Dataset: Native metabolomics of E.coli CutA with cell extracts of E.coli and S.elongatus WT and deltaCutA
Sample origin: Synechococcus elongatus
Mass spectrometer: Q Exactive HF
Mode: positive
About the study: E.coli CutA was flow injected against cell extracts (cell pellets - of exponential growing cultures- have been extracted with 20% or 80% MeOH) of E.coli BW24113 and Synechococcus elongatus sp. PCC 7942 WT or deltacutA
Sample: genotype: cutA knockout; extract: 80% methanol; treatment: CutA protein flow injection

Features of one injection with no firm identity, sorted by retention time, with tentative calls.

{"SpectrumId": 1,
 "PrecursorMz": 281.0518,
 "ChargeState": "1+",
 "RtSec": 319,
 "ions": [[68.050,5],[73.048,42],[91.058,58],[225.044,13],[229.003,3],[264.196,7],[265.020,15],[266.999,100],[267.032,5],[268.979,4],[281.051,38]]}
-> Likely siloxane background ion.

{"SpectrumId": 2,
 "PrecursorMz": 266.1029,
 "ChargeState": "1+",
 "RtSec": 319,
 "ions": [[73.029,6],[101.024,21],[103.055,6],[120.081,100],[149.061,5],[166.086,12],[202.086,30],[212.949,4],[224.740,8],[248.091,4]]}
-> Likely N-succinyl-phenylalanine, O=C(O)CCC(=O)NC(Cc1ccccc1)C(=O)O (C13H15NO5, [M+H]+). Class: Carboxylic acids and derivatives.
Possible structures for C13H15NO5 [M+H]+ (probability): 0.73 N-succinyl-phenylalanine, O=C(O)CCC(=O)NC(Cc1ccccc1)C(=O)O | 0.27 not listed
Peak assignments: m/z 202.086 C12H12NO2+ | m/z 166.086 C9H12NO2+ from *NC(Cc1ccccc1)C(=O)O | m/z 149.061 C9H9O2+ from *C(Cc1ccccc1)C(=O)O | m/z 120.081 C8H10N+ phenylalanine immonium | m/z 103.055 C8H7+ | m/z 101.024 C4H5O3+ from *C(=O)CCC(=O)O | m/z 73.029 C3H5O2+

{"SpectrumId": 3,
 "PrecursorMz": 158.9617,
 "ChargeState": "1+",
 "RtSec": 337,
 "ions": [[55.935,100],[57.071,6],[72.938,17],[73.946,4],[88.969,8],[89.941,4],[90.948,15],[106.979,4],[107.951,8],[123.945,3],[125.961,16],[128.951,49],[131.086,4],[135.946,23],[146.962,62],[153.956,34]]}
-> Likely inorganic or metal-containing ion.

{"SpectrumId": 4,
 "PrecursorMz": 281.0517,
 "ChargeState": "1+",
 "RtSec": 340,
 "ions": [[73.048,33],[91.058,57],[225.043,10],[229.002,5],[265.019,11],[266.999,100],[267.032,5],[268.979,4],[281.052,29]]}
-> Likely siloxane background ion.

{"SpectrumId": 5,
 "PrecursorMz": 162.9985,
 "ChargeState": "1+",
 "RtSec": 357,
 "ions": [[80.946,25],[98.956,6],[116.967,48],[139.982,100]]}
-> Likely inorganic or metal-containing ion.

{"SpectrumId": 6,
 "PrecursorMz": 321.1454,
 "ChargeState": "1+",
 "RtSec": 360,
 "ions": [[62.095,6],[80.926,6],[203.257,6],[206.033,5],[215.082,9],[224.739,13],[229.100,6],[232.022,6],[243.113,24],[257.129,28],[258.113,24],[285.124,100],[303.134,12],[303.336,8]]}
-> C16H21N2O5+; most likely C16H20N2O5 as [M+H]+. No structure assigned.
Peak assignments: m/z 285.124 C16H17N2O3+ | m/z 258.113 C15H16NO3+ | m/z 257.129 C15H17N2O2+ | m/z 243.113 C14H15N2O2+ | m/z 215.082 C12H11N2O2+

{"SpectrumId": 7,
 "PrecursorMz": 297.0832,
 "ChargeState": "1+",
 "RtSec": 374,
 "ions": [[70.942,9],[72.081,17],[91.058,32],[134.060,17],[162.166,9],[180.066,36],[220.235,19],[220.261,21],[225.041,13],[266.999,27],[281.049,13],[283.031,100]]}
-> Reads as iron adduct ion (FeC10H25O4S+).

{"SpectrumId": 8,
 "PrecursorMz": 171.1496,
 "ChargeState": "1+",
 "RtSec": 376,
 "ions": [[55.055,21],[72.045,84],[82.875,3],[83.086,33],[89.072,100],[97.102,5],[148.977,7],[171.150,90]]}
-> C9H19N2O+; most likely C9H18N2O as [M+H]+. No structure assigned.
Possible structures for C9H18N2O [M+H]+ (probability): 0.28 3-Cyclohexyl-1,1-dimethylurea, CN(C)C(=O)NC1CCCCC1 | 0.72 not listed
Peak assignments: m/z 171.150 C9H19N2O+ precursor | m/z 97.102 C7H13+ | m/z 89.072 C3H9N2O+ | m/z 83.086 C6H11+ | m/z 72.045 C3H6NO+ | m/z 55.055 C4H7+

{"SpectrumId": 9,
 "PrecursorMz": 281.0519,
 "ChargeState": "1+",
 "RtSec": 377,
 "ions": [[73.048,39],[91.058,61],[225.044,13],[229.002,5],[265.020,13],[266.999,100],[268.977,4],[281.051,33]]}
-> Likely siloxane background ion.

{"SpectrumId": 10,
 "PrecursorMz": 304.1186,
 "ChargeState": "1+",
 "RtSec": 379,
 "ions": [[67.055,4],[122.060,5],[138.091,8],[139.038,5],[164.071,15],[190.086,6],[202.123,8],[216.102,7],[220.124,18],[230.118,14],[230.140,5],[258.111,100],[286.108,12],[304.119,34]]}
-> The ion is C16H18NO5+.

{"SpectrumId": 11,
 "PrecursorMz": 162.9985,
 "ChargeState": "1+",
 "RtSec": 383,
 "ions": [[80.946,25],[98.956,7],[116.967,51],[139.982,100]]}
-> Likely inorganic or metal-containing ion.

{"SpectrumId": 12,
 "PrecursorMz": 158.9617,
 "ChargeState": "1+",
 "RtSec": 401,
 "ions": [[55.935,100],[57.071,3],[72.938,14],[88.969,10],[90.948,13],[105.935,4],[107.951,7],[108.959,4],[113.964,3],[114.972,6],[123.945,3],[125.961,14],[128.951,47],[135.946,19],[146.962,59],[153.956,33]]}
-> Likely inorganic or metal-containing ion.

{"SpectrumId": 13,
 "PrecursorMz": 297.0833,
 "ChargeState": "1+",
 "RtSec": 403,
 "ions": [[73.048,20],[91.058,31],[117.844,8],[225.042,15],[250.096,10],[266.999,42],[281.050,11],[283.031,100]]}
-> Reads as iron adduct ion (FeC10H25O4S+).

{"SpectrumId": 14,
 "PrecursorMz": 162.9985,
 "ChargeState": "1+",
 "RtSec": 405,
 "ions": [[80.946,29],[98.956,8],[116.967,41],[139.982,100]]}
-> Likely inorganic or metal-containing ion.

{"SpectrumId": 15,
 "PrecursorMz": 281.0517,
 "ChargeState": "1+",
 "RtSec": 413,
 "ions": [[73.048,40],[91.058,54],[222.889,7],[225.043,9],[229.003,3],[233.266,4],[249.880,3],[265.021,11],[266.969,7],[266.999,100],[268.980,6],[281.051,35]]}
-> Likely siloxane background ion.

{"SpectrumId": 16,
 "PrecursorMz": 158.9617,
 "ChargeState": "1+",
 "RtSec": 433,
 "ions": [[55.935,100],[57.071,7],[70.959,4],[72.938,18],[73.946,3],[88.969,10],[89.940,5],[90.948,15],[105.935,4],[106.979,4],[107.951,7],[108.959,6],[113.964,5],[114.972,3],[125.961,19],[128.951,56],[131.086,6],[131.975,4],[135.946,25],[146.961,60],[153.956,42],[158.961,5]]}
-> Likely inorganic or metal-containing ion.

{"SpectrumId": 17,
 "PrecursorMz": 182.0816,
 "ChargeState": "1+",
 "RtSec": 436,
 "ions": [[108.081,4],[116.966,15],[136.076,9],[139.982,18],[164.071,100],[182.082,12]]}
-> C9H12NO3+; most likely C9H11NO3 as [M+H]+. No structure assigned.
Peak assignments: m/z 182.082 C9H12NO3+ precursor | m/z 164.071 C9H10NO2+ | m/z 136.076 C8H10NO+

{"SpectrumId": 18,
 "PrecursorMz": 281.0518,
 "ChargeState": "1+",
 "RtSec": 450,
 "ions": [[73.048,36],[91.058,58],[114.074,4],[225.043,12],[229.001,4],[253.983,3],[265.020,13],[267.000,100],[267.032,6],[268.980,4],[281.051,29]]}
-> Likely siloxane background ion.

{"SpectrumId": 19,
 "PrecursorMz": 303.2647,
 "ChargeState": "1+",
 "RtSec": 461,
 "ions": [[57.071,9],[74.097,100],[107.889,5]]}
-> Ion formula probably C16H35N2O3+.
Peak assignments: m/z 74.097 C4H12N+ | m/z 57.071 C4H9+
